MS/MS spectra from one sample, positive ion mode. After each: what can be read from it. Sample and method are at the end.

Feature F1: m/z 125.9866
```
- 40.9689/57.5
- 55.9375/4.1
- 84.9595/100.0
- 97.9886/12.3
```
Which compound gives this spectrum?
Reads as inorganic or metal-containing ion. RT = 343 s

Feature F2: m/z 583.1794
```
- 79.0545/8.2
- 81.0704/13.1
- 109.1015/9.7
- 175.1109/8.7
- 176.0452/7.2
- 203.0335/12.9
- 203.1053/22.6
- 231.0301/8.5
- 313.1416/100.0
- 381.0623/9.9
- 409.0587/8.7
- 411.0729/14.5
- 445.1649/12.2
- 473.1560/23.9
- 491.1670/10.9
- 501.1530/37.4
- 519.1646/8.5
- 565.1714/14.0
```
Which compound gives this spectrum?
Precursor loses H2O to 565.1714. Fragments with one fitting formula: 109.1015 C8H13+, 81.0704 C6H9+, 79.0545 C6H7+. No confident formula. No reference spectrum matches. RT = 317 s

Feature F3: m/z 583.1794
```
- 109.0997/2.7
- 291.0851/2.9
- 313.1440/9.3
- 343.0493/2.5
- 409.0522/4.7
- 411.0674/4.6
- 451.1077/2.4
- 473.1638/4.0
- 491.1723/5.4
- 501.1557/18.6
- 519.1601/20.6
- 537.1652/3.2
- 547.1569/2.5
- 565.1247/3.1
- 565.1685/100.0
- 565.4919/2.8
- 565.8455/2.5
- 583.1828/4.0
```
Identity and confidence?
Precursor loses H2O to 565.1685. Candidate ion formulas, none certain: C31H27N4O8+, score 0.08. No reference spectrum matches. RT = 317 s

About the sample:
Sample origin: Penicillium atrosanguineum
Instrument: 6545 Q-TOF LC/MS
Preparation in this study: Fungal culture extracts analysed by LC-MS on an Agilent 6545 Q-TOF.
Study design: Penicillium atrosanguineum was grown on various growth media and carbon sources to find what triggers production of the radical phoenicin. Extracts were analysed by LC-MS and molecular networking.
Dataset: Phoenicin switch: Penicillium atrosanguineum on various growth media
